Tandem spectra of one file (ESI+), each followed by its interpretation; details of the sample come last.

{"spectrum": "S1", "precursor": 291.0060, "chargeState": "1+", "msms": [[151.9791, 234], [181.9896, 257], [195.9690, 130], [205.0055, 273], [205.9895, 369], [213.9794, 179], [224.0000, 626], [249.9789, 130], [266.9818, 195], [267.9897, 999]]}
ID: Likely iron adduct ion: FeC11H11N2O4+. Estimated probability 0.90. tR 78 s.

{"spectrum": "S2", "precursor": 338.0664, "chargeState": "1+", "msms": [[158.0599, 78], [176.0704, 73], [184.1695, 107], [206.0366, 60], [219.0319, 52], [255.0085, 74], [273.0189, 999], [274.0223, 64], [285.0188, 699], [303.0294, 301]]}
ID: Ion C12H18Cl2N3O4+, likely [M+NH4]+ of C12H14Cl2N2O4; structure open. Class: Benzene and substituted derivatives. Estimated probability 0.86. tR 63 s.
Peak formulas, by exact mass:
158.0599 C10H8NO+ (C2H10Cl2N2O3 lost)
176.0704 C10H10NO2+ (C2H8Cl2N2O2 lost)
206.0366 C11H9ClNO+ (CH9ClN2O3 lost)
219.0319 C11H8ClN2O+ (CH10ClNO3 lost)
255.0085 C11H9Cl2N2O+ (CH9NO3 lost)
273.0189 C11H11Cl2N2O2+ (CH7NO2 lost)
285.0188 C12H11Cl2N2O2+ (2 H2O + NH3 lost)
303.0294 C12H13Cl2N2O3+ (H2O + NH3 lost)
Possible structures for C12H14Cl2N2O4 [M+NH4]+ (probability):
NC(=O)c1ccc(C(O)C(CO)NC(=O)C(Cl)Cl)cc1 (18%)
O=CNc1ccc(C(O)C(CO)NC(=O)C(Cl)Cl)cc1 (in silico) (12%)
none of these (70%)

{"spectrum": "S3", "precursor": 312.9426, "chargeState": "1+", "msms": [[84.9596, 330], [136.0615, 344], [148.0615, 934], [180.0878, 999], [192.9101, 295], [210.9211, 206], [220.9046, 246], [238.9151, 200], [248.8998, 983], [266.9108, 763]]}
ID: Likely inorganic or metal-containing ion. Estimated probability 0.80. tR 55 s.

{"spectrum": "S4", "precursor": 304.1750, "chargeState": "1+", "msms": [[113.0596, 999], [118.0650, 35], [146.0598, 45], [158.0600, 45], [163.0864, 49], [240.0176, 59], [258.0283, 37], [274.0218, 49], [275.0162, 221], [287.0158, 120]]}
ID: Likely C=C(C)C(=O)OCCOCCOCCOC(=O)C(=C)C (C14H22O6, [M+NH4]+). Estimated probability 0.72. tR 64 s.
Peak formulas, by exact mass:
113.0596 C6H9O2+ (*CCOC(=O)C(=C)C)
158.0600 C10H8NO+ (C4H18O5 lost)
Possible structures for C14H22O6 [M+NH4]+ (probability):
C=C(C)C(=O)OCCOCCOCCOC(=O)C(=C)C (72%)
none of these (28%)

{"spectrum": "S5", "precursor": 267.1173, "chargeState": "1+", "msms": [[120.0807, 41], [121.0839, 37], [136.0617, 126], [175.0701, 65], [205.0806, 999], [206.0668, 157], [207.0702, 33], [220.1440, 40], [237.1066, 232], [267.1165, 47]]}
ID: Ion C8H16N6NaO3+, likely [M+Na]+ of C8H16N6O3; structure open. This scan alone may not settle the call. Estimated probability 0.73. tR 76 s.
Peak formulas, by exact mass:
136.0617 C5H6N5+ (C3H10NNaO3 lost)
205.0806 C6H10N6NaO+ (C2H6O2 lost)
237.1066 C7H14N6NaO2+ (CH2O lost)
267.1165 C8H16N6NaO3+ precursor
Possible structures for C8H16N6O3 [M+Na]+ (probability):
COCN(COC)c1nc(N)nc(NCO)n1 (34%)
COCNc1nc(NCO)nc(NCOC)n1 (7%)
COCNc1nc(N)nc(N(CO)COC)n1 (4%)
none of these (55%)

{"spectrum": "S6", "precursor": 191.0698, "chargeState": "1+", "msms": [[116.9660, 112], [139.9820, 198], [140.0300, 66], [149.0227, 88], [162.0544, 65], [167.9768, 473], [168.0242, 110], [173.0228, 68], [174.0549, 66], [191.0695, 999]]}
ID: Best ion formula, uncertain: C11H11O3+. This scan alone may not settle the call. tR 78 s.

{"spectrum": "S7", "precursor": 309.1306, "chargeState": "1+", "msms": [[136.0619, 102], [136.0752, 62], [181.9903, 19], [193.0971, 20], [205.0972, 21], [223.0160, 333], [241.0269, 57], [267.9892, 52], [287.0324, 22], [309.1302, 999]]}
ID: Best ion formula, uncertain: C14H22NaO6+. This scan alone may not settle the call. tR 79 s.

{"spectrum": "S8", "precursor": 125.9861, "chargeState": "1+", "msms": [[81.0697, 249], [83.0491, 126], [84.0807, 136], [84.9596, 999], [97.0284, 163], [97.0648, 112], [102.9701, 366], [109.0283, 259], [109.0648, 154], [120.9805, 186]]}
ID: Not annotated. tR 77 s.

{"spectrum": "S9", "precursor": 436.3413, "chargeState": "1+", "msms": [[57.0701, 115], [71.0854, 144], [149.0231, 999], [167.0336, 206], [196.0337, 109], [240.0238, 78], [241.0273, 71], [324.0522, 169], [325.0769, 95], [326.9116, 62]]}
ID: The ion is C26H46NO4+. This scan alone may not settle the call. Estimated probability 0.91. tR 79 s.
Peak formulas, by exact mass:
57.0701 C4H9+
71.0854 C5H11+
149.0231 C8H5O3+
167.0336 C8H7O4+
Possible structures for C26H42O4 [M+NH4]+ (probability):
Dinonyl phthalate, CCCCCCCCCOC(=O)c1ccccc1C(=O)OCCCCCCCCC (7%)
Octyl decyl phthalate, CCCCCCCCCCOC(=O)c1ccccc1C(=O)OCCCCCCCC (3%)
none of these (90%)

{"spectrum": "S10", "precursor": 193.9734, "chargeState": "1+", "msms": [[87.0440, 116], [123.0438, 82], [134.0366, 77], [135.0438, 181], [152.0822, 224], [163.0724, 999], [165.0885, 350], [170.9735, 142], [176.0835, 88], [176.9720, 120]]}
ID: Not annotated. tR 56 s.

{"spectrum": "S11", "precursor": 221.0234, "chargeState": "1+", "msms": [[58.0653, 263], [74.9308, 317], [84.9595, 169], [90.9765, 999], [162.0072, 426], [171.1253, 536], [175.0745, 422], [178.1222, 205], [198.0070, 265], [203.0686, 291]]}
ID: Fragments with one fitting formula: 58.0653 C3H8N+. tR 67 s.

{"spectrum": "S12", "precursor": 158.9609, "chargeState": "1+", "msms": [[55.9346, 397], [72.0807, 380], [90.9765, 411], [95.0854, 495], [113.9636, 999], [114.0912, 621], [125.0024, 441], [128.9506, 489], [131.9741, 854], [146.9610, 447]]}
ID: Likely iron adduct ion: FeC3H5NO3+. Estimated probability 0.96. tR 67 s.

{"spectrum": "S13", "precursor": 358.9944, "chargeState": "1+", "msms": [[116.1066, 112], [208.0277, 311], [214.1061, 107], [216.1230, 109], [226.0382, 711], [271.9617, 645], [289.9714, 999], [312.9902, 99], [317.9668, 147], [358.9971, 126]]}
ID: Best ion formula, uncertain: C12H14Cl2KN2O4+. This ion alone may not settle the call. tR 75 s.

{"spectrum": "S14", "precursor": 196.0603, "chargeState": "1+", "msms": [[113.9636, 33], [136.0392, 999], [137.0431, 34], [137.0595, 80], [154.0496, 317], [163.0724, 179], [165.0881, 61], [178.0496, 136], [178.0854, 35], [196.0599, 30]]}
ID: [M+H]+ of C9H9NO4; a weak lead is N-Acetyl Mesalazine, CC(=O)Nc1ccc(O)c(C(=O)O)c1 or something close to it. Estimated probability 0.64. tR 60 s.
Peak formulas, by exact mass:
136.0392 C7H6NO2+ (C2H4O2 lost)
137.0595 C8H9O2+ (CHNO2 lost)
154.0496 C7H8NO3+ (C2H2O lost)
178.0496 C9H8NO3+ (H2O lost)
196.0599 C9H10NO4+ precursor
Possible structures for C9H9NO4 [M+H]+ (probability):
4-acetamidosalicylic acid, CC(=O)Nc1ccc(C(=O)O)c(O)c1 (9%)
N-Acetyl Mesalazine, CC(=O)Nc1ccc(O)c(C(=O)O)c1 (7%)
3-Acetamido-4-hydroxybenzoic acid, CC(=O)Nc1cc(C(=O)O)ccc1O (3%)
none of these (81%)

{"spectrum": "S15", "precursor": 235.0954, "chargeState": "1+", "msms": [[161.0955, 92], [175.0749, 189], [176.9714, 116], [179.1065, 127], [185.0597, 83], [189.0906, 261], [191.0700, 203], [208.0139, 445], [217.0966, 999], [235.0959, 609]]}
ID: The ion is C13H15O4+. This scan alone may not settle the call. tR 62 s.

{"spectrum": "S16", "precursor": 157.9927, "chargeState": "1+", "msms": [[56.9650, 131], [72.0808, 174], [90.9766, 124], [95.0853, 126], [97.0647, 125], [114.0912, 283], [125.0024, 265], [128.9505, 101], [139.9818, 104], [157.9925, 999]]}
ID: Neutral losses: H2O to 139.9818. tR 64 s.

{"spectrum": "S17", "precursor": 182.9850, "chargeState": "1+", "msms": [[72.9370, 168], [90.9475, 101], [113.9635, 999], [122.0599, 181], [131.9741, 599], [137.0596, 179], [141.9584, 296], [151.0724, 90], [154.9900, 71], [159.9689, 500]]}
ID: Likely inorganic or metal-containing ion. Estimated probability 0.80. tR 55 s.

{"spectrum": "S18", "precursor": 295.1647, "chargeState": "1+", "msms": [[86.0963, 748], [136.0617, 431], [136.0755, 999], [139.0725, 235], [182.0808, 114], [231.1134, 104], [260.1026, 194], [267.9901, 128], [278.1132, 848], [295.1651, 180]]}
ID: [M+H]+ of C15H22N2O4; probably Ile-Tyr, CCC(C)C(N)C(=O)NC(Cc1ccc(O)cc1)C(=O)O or a near isomer. Class: Carboxylic acids and derivatives. This scan alone may not settle the call. Estimated probability 0.70. tR 75 s.
Peak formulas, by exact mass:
86.0963 C5H12N+
136.0755 C8H10NO+ (C7H13NO3 lost)
182.0808 C9H12NO3+ (C6H11NO lost)
231.1134 C13H15N2O2+ (C2H8O2 lost)
295.1651 C15H23N2O4+ precursor
Possible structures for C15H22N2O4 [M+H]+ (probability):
H-Leu-Tyr-OH, CC(C)CC(N)C(=O)NC(Cc1ccc(O)cc1)C(=O)O (30%)
Ile-Tyr, CCC(C)C(N)C(=O)NC(Cc1ccc(O)cc1)C(=O)O (5%)
H-Tyr-Leu-OH, CC(C)CC(NC(=O)C(N)Cc1ccc(O)cc1)C(=O)O (5%)
none of these (60%)

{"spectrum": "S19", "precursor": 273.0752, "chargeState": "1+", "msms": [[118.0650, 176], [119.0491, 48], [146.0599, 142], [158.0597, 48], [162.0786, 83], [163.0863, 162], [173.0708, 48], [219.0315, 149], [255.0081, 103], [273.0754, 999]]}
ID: Likely calcium adduct ion: CaC9H17N2O5+. Estimated probability 0.50. tR 65 s.

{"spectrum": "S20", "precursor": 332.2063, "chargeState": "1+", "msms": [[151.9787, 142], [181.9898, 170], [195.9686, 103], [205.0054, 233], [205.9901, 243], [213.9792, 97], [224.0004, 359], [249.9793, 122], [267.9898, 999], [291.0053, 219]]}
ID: Best ion formula, uncertain: C16H30NO6+. This scan alone may not settle the call. Some main peaks are unassigned, so the spectrum may be mixed. tR 77 s.

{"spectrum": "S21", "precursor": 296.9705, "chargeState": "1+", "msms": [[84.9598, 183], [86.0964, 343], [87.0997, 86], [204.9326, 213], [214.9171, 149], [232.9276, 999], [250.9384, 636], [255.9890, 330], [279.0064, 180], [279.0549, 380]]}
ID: Likely inorganic or metal-containing ion. This scan alone may not settle the call. Estimated probability 0.78. tR 64 s.

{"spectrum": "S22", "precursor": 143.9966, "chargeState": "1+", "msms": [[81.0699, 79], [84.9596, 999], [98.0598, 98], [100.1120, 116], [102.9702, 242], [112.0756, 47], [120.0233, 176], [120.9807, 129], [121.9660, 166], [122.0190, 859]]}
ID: No confident match or formula. tR 76 s.

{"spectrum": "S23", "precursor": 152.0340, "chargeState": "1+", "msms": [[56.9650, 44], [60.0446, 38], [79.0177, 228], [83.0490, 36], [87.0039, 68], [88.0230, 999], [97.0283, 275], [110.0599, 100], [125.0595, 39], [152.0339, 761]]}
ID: Best ion formula, uncertain: C7H6NO3+. This ion alone may not settle the call. tR 61 s.

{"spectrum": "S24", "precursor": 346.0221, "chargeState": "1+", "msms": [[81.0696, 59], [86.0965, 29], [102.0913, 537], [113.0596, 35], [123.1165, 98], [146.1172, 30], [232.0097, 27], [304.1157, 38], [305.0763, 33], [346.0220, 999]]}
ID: Fragments with one fitting formula: 123.1165 C9H15+, 113.0596 C6H9O2+, 102.0913 C5H12NO+, 86.0965 C5H12N+, 81.0696 C6H9+. tR 74 s.

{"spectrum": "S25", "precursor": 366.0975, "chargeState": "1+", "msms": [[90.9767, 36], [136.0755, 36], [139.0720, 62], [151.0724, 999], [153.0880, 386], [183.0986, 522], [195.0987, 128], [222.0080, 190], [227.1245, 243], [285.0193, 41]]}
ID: Tentative formulas, best first: C15H21NNaO6S+, score 0.11. tR 75 s.

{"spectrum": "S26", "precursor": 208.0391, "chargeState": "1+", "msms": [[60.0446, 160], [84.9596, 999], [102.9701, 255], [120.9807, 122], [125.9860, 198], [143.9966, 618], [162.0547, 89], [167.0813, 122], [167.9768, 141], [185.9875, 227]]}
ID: Likely calcium adduct ion: CaC7H10N3O2+. Estimated probability 0.63. tR 73 s.

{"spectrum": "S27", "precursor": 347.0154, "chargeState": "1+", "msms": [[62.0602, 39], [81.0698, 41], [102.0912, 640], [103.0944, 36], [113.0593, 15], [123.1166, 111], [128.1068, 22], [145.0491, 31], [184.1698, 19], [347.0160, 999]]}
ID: Fragments with one fitting formula: 123.1166 C9H15+, 102.0912 C5H12NO+, 81.0698 C6H9+, 62.0602 C2H8NO+. tR 66 s.

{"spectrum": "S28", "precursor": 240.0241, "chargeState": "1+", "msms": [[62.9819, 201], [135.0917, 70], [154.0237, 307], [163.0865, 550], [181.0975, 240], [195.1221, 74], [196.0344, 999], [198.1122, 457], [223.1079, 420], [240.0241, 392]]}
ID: Neutral losses: CO2 to 196.0344, C3H2O3 to 154.0237. tR 69 s.

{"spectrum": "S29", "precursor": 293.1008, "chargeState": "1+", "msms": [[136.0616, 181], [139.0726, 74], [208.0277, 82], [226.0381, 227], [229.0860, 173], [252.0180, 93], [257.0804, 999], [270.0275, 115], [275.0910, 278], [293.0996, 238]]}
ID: [M+H]+ of C15H16O6; a weak lead is Altenuene, COc1cc(O)c2c(c1)C1=CC(O)C(O)CC1(C)OC2=O or something close to it. This scan alone may not settle the call. Estimated probability 0.54. tR 64 s.
Peak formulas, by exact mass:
229.0860 C14H13O3+ (CH2O2 + H2O lost)
257.0804 C15H13O4+ (2 H2O lost)
275.0910 C15H15O5+ (H2O lost)
293.0996 C15H17O6+ precursor
Possible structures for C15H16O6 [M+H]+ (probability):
Altenuene, COc1cc(O)c2c(c1)C1=CC(O)C(O)CC1(C)OC2=O (44%)
none of these (56%)

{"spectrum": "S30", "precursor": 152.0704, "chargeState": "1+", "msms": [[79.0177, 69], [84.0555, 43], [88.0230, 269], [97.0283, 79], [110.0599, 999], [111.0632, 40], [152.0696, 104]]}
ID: [M+H]+ of C8H9NO2; best candidate, uncertain: Acetaminophen, CC(=O)Nc1ccc(O)cc1. Estimated probability 0.53. tR 76 s.
Peak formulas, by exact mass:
79.0177 C5H3O+ (C3H7NO lost)
97.0283 C5H5O2+ (C3H5N lost)
110.0599 C6H8NO+ (C2H2O lost)
152.0696 C8H10NO2+ precursor
Possible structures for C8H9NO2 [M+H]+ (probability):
Acetaminophen, CC(=O)Nc1ccc(O)cc1 (53%)
3-Acetamidophenol, CC(=O)Nc1cccc(O)c1 (13%)
none of these (34%)

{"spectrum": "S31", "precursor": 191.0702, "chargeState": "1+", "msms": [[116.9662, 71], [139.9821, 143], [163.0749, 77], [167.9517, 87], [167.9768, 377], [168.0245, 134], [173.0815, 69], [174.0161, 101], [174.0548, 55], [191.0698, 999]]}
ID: Best ion formula, uncertain: C11H11O3+. This scan alone may not settle the call. tR 56 s.

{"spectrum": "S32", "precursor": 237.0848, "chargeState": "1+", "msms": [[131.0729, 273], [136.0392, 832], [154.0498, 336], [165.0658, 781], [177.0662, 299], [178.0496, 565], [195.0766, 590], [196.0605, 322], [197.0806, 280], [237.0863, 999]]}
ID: Fragments with one fitting formula: 154.0498 C7H8NO3+. tR 74 s.

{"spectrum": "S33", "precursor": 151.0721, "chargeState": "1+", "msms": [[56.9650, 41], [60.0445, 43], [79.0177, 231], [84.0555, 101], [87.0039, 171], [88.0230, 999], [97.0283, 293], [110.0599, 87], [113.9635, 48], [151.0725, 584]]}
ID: Fragments with one fitting formula: 110.0599 C6H8NO+, 84.0555 C3H6N3+, 79.0177 C5H3O+. tR 66 s.

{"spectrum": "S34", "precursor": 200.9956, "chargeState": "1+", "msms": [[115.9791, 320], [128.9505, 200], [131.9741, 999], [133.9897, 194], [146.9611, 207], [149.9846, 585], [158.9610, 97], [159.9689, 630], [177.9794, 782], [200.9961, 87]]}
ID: Likely inorganic or metal-containing ion. Estimated probability 0.80. tR 56 s.

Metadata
Organism or sample type: Alternaria
Mass spectrometer: Q Exactive
Extract: ethyl acetate
Time: 3 weeks
Method: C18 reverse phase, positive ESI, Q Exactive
Material: fungal culture extract
Data set: Chemical and Genetic Fungal Diversity
Repository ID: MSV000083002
